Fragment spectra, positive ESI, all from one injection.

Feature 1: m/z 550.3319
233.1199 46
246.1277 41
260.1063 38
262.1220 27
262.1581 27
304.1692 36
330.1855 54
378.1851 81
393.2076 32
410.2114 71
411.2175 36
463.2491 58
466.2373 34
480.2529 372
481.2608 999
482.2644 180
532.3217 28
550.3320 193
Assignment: Formula candidates: C29H48N3O5S+, score 0.18. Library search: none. RT 6.4 min.

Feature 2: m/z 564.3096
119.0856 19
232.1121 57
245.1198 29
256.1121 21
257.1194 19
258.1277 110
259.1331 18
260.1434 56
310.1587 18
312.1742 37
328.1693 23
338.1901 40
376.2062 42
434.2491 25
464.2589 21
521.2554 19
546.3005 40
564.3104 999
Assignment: Low-mass fragments fit 119.0856 C9H11+. Formula candidates: C37H42NO4+, score 0.41; C29H46N3O6S+, score 0.31. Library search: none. RT 6.2 min.

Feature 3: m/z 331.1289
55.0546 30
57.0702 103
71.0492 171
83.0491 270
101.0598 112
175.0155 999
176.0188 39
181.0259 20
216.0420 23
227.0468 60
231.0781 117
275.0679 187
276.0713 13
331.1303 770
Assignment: Tentative composition C17H19N2O5+. Another ion of the same compound would help confirm this. RT 5.7 min.

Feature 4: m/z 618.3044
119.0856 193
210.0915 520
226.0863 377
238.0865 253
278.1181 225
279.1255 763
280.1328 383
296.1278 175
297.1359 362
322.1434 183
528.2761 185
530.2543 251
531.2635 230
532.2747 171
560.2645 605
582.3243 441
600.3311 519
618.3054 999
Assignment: Low-mass fragments fit 119.0856 C9H11+. Formula: undetermined. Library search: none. RT 6.0 min.

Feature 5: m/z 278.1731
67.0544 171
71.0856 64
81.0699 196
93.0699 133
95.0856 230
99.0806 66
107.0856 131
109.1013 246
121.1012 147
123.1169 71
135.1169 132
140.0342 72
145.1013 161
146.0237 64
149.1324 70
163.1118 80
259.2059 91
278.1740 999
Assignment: Low-mass fragments fit 149.1324 C11H17+, 140.0342 C6H6NO3+, 135.1169 C10H15+, 123.1169 C9H15+, 121.1012 C9H13+, 109.1013 C8H13+, 107.0856 C8H11+, 99.0806 C6H11O+, 95.0856 C7H11+, 93.0699 C7H9+, 81.0699 C6H9+, 71.0856 C5H11+, 67.0544 C5H7+. Formula: undetermined. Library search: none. RT 5.3 min.

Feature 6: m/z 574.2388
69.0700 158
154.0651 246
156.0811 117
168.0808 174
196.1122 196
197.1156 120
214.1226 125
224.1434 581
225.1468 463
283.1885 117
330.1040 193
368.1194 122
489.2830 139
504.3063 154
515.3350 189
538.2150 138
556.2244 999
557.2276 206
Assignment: Low-mass fragments fit 156.0811 C11H10N+, 69.0700 C5H9+. Formula: undetermined. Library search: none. RT 6.4 min.

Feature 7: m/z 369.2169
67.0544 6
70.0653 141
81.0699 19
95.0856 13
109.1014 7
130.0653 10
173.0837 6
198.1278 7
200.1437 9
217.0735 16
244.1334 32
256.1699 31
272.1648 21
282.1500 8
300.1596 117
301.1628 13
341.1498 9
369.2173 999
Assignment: Tentative composition C22H29N2O3+. Confidence 0.65. RT 5.6 min.
Peak formulas, by exact mass: 369.2173 = C22H29N2O3+ (precursor) | 300.1596 = C18H22NO3+ (loss of C4H7N) | 282.1500 = C18H20NO2+ (loss of C4H9NO) | 272.1648 = C17H22NO2+ (loss of C5H7NO) | 256.1699 = C17H22NO+ (loss of C5H7NO2) | 244.1334 = C15H18NO2+ (loss of C7H11NO) | 217.0735 = C12H11NO3+• | 200.1437 = C14H18N+ (loss of C8H11NO3) | 198.1278 = C14H16N+ (loss of C8H13NO3) | 130.0653 = C9H8N+ | 109.1014 = C8H13+ | 95.0856 = C7H11+ | 81.0699 = C6H9+ | 70.0653 = C4H8N+

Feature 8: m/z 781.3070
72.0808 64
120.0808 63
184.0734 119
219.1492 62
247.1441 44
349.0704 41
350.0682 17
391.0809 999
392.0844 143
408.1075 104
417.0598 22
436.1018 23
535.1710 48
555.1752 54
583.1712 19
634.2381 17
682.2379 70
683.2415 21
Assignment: Low-mass fragments fit 120.0808 C8H10N+, 72.0808 C4H10N+. Formula: undetermined. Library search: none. RT 5.9 min.

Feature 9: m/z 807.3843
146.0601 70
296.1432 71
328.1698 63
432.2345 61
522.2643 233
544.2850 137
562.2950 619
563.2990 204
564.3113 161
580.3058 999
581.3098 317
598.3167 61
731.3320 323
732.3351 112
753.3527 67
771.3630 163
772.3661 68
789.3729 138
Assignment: Mass differences fit H2O to 789.3729, 2 H2O to 771.3630. Formula: undetermined. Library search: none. RT 6.0 min.

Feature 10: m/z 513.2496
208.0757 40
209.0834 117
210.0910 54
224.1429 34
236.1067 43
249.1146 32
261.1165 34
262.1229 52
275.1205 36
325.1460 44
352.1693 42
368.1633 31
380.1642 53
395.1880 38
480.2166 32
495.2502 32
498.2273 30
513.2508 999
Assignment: Formula candidates: C30H33N4O4+, score 0.16. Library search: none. RT 6.1 min.

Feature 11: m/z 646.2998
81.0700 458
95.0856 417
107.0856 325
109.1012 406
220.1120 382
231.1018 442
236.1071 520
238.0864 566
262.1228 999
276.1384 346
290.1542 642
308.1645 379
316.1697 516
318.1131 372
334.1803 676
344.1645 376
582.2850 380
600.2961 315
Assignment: Tentative composition C33H45KN5O6+. Another ion of the same compound would help confirm this. Confidence 0.64. RT 5.9 min.
Peak formulas, by exact mass: 600.2961 = C32H43KN5O4+ (loss of CH2O2) | 582.2850 = C32H41KN5O3+ (loss of CH2O2 + H2O) | 344.1645 = C23H22NO2+ | 334.1803 = C22H24NO2+ | 318.1131 = C20H16NO3+ | 316.1697 = C22H22NO+ | 308.1645 = C20H22NO2+ | 290.1542 = C20H20NO+ | 276.1384 = C19H18NO+ | 262.1228 = C18H16NO+ | 238.0864 = C15H12NO2+ | 236.1071 = C16H14NO+ | 231.1018 = C14H15O3+ | 220.1120 = C16H14N+ | 109.1012 = C8H13+ | 107.0856 = C8H11+ | 95.0856 = C7H11+ | 81.0700 = C6H9+

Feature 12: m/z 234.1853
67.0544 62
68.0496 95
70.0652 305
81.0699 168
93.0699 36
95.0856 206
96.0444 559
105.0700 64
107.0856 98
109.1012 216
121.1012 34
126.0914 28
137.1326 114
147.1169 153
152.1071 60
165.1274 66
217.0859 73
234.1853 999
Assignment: C15H24NO+; most likely C15H23NO as [M+H]+. No structure assigned. Confidence 0.73. RT 5.4 min.
Peak formulas, by exact mass: 234.1853 = C15H24NO+ (precursor) | 165.1274 = C11H17O+ (loss of C4H7N) | 152.1071 = C9H14NO+ (loss of C6H10) | 147.1169 = C11H15+ (loss of C4H9NO) | 137.1326 = C10H17+ (loss of C5H7NO) | 126.0914 = C7H12NO+ (loss of C8H12) | 121.1012 = C9H13+ (loss of C6H11NO) | 109.1012 = C8H13+ (loss of C7H11NO) | 107.0856 = C8H11+ (loss of C7H13NO) | 105.0700 = C8H9+ (loss of C7H15NO) | 96.0444 = C5H6NO+ (loss of C10H18) | 95.0856 = C7H11+ (loss of C8H13NO) | 93.0699 = C7H9+ (loss of C8H15NO) | 81.0699 = C6H9+ (loss of C9H15NO) | 70.0652 = C4H8N+ (loss of C11H16O) | 68.0496 = C4H6N+ (loss of C11H18O) | 67.0544 = C5H7+ (loss of C10H17NO)

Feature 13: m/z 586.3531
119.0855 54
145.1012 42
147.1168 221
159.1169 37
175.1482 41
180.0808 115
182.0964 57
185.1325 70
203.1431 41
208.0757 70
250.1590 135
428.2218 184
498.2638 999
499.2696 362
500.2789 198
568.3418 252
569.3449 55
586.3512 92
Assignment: Mass differences fit H2O to 568.3418. Low-mass fragments fit 147.1168 C11H15+, 119.0855 C9H11+. Formula: undetermined. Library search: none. RT 6.0 min.

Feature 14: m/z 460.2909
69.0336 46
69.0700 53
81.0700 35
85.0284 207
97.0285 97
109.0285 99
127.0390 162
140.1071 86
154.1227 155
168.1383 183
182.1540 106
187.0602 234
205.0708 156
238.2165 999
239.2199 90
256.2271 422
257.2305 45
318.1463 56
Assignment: Tentative composition C23H42NO8+. Confidence 0.59. RT 5.3 min.
Peak formulas, by exact mass: 256.2271 = C15H30NO2+ | 238.2165 = C15H28NO+ | 205.0708 = C8H13O6+ | 187.0602 = C8H11O5+ | 182.1540 = C11H20NO+ | 168.1383 = C10H18NO+ | 154.1227 = C9H16NO+ | 140.1071 = C8H14NO+ | 127.0390 = C6H7O3+ | 109.0285 = C6H5O2+ | 97.0285 = C5H5O2+ | 85.0284 = C4H5O2+ | 69.0700 = C5H9+ | 69.0336 = C4H5O+

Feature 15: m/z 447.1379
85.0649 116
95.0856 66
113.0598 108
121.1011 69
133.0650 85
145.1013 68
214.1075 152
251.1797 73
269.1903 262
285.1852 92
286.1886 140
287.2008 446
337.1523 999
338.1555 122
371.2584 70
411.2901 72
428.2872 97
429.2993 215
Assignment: Low-mass fragments fit 145.1013 C11H13+, 121.1011 C9H13+, 113.0598 C6H9O2+, 95.0856 C7H11+, 85.0649 C5H9O+. Formula: undetermined. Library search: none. RT 5.5 min.

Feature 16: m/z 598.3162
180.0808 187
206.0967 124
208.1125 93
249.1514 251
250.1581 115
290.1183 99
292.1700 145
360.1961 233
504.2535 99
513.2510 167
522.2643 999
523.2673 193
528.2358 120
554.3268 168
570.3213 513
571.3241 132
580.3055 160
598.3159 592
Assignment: Mass differences fit H2O to 580.3055, CO to 570.3213, CO2 to 554.3268. Formula candidates: C37H44NO6+, score 0.67. If C37H44NO6+: fragments: 580.3055 C37H42NO5+, 570.3213 C36H44NO5+, 554.3268 C36H44NO4+, 522.2643 C34H36NO4+, 504.2535 C34H34NO3+, 360.1961 C24H26NO2+, 292.1700 C20H22NO+, 290.1183 C19H16NO2+, 208.1125 C15H14N+, 206.0967 C15H12N+, 180.0808 C13H10N+. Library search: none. RT 5.6 min.

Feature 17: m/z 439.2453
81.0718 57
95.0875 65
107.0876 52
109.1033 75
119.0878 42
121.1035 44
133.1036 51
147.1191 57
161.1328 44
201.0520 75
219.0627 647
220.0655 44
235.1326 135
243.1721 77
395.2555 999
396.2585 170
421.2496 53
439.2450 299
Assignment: Tentative composition C25H36NaO5+. Confidence 0.86. RT 5.5 min.
Peak formulas, by exact mass: 439.2450 = C25H36NaO5+ (precursor) | 395.2555 = C24H36NaO3+ (loss of CO2) | 243.1721 = C15H24NaO+ (loss of C10H12O4) | 235.1326 = C14H19O3+ | 219.0627 = C10H12NaO4+ | 201.0520 = C10H10NaO3+ | 161.1328 = C12H17+

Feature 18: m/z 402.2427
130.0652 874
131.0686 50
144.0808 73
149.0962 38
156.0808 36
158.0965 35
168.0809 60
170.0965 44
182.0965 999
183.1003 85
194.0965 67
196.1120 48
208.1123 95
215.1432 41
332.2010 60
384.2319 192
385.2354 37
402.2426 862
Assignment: C27H32NO2+; most likely C27H31NO2 as [M+H]+. No structure assigned. Confidence 0.84. RT 6.2 min.
Peak formulas, by exact mass: 402.2426 = C27H32NO2+ (precursor) | 384.2319 = C27H30NO+ (loss of H2O) | 332.2010 = C23H26NO+ (loss of C4H6O) | 215.1432 = C15H19O+ (loss of C12H13NO) | 208.1123 = C15H14N+ (loss of C12H18O2) | 196.1120 = C14H14N+ | 194.0965 = C14H12N+ | 182.0965 = C13H12N+ | 170.0965 = C12H12N+ | 168.0809 = C12H10N+ | 144.0808 = C10H10N+ | 130.0652 = C9H8N+
Ranked candidates for C27H31NO2 [M+H]+: 10% C=C(C)C1OC2CCC3(C)C(CCC4Cc5c([nH]c6ccccc56)C43C)C2=CC1=O (in silico) | 90% not listed

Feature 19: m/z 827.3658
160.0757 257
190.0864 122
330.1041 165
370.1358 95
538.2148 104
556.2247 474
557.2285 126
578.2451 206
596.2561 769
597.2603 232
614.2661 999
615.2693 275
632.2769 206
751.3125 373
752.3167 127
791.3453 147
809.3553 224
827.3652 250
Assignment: Mass differences fit H2O to 809.3553, 2 H2O to 791.3453. Formula: undetermined. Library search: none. RT 6.4 min.

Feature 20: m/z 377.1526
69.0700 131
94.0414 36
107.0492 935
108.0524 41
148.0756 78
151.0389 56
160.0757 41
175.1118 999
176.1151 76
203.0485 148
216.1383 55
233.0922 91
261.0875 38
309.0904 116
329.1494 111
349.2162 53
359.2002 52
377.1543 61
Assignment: Mass differences fit CH4S to 329.1494, C5H8 to 309.0904. Low-mass fragments fit 107.0492 C7H7O+, 69.0700 C5H9+. Formula candidates: C19H25N2O4S+, score 0.31. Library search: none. RT 5.9 min.

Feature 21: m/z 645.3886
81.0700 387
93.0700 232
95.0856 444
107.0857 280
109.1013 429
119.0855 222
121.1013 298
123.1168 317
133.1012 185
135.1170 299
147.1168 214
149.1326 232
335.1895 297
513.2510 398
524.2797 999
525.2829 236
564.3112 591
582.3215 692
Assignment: Low-mass fragments fit 149.1326 C11H17+, 147.1168 C11H15+, 135.1170 C10H15+, 133.1012 C10H13+, 123.1168 C9H15+, 121.1013 C9H13+, 119.0855 C9H11+, 109.1013 C8H13+, 107.0857 C8H11+, 95.0856 C7H11+, 93.0700 C7H9+, 81.0700 C6H9+. Formula: undetermined. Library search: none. RT 6.2 min.

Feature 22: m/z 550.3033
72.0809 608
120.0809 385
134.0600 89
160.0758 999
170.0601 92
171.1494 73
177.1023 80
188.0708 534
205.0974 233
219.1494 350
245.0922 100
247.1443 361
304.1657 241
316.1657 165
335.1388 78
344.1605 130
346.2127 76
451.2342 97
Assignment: C30H40N5O5+; most likely C30H39N5O5 as [M+H]+. No structure assigned. A better scan would help confirm this. Confidence 0.75. RT 6.2 min.
Peak formulas, by exact mass: 451.2342 = C25H31N4O4+ (loss of C5H9NO) | 346.2127 = C19H28N3O3+ | 344.1605 = C18H22N3O4+ | 335.1388 = C20H19N2O3+ | 316.1657 = C17H22N3O3+ | 304.1657 = C16H22N3O3+ | 247.1443 = C14H19N2O2+ | 245.0922 = C13H13N2O3+ | 219.1494 = C13H19N2O+ | 205.0974 = C11H13N2O2+ | 188.0708 = C11H10NO2+ | 177.1023 = C10H13N2O+ | 171.1494 = C9H19N2O+ | 170.0601 = C11H8NO+ | 160.0758 = C10H10NO+ | 134.0600 = C8H8NO+ | 120.0809 = C8H10N+ | 72.0809 = C4H10N+

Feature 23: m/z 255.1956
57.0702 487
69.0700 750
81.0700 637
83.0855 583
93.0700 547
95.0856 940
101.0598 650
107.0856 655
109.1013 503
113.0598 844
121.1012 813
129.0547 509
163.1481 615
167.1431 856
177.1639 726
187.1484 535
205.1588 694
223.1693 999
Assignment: Mass differences fit CH4O to 223.1693. Low-mass fragments fit 167.1431 C11H19O+, 163.1481 C12H19+, 129.0547 C6H9O3+, 121.1012 C9H13+, 113.0598 C6H9O2+, 109.1013 C8H13+, 107.0856 C8H11+, 101.0598 C5H9O2+, 95.0856 C7H11+, 93.0700 C7H9+, 83.0855 C6H11+, 81.0700 C6H9+, 69.0700 C5H9+, 57.0702 C4H9+. Formula: undetermined. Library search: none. RT 5.5 min.

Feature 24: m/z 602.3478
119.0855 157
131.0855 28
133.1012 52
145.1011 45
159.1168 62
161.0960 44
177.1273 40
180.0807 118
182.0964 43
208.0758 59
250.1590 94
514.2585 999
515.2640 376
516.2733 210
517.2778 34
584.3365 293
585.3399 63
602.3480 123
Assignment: Tentative composition C37H48NO6+. Confidence 0.62. RT 6.1 min.
Peak formulas, by exact mass: 602.3480 = C37H48NO6+ (precursor) | 584.3365 = C37H46NO5+ (loss of H2O) | 516.2733 = C32H38NO5+ (loss of C5H10O) | 514.2585 = C32H36NO5+ (loss of C5H12O) | 250.1590 = C18H20N+ | 208.0758 = C14H10NO+ | 182.0964 = C13H12N+ | 180.0807 = C13H10N+ | 177.1273 = C12H17O+ | 161.0960 = C11H13O+ | 159.1168 = C12H15+ | 145.1011 = C11H13+ | 133.1012 = C10H13+ | 119.0855 = C9H11+
Ranked candidates: 14% Janthitrem A, C=C(C)C1OC2CCC3(C)C4(C)c5[nH]c6cc7c(cc6c5CC4CCC3(O)C23OC3C1O)C(O)C1C7=CC(C)(C)OC1(C)C as [M+H]+ | 8% C=C(C)C1OC2CCC3(C)C4(C)c5[nH]c6ccc7c(c6c5CC4CCC3(O)C23OC3C1O)CC1C(C7=O)C(C)(C)OC1(C)C as [M+H]+ | 7% C=C(C)C1OC2CCC3(C)C4(C)C(CCC3(O)C23OC3C1O)C1OC(C)(C)C2CC3C(C)C(=O)c5ccc6c(c5C32)C1C4N6 as [M+H]+ | 6% CC(C)(O)C1OC2CCC3(C)C4(C)c5[nH]c6ccc7c(c6c5CC4CCC3(O)C23OC3C1O)CC1C(C7=O)C(C)(C)OC1(C)C as [M+H-H2O]+ | 6% CC(C)(O)C1OC2CCC3(C)C(O)(CCC4Cc5c([nH]c6ccc7c(c56)CC5C(C7=O)C(C)(C)OC5(C)C)C43C)C2=CC1=O as [M+H]+ | 59% not listed

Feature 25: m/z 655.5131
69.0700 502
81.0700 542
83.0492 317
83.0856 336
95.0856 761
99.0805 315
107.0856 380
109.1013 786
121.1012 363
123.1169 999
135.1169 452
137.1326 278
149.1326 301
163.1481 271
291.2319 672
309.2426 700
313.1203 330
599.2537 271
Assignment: Low-mass fragments fit 163.1481 C12H19+, 149.1326 C11H17+, 137.1326 C10H17+, 135.1169 C10H15+, 123.1169 C9H15+, 121.1012 C9H13+, 109.1013 C8H13+, 107.0856 C8H11+, 99.0805 C6H11O+, 95.0856 C7H11+, 83.0856 C6H11+, 83.0492 C5H7O+, 81.0700 C6H9+, 69.0700 C5H9+. Formula candidates: C38H71O8+, score 0.27. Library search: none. RT 7.0 min.

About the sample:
Organism listed for the study: Alternaria
Mass spectrometer: Q Exactive
Time: 3 weeks
Extract: ethyl acetate
Method: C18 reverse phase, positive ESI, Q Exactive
Material: fungal culture extract
Title: Chemical and Genetic Fungal Diversity
Keywords: LCMS, ALTERNARIA
Repository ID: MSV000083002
